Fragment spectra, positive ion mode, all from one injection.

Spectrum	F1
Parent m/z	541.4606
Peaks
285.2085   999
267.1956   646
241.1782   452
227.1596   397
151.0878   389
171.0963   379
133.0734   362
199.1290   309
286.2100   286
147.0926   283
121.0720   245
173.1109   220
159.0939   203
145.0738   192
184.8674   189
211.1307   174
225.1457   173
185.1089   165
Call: No annotation. RT 595 s.

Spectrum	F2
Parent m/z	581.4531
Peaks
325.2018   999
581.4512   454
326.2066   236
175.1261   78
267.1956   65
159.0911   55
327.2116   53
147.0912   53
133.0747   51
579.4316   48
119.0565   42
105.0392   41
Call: No annotation. RT 600 s.

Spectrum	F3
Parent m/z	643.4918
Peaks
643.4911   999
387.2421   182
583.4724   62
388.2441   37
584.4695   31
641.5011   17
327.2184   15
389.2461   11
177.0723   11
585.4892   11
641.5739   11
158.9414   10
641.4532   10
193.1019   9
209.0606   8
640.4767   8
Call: Best ion formula, uncertain: C38H68NaO6+. RT 628 s.

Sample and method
MS platform: maXis
Method: C18 reverse phase, ESI positive, maXis
Run type: standard
Extract: dichloromethane-methanol (1:1)
Study: Sarcophyton coral samples from Palau
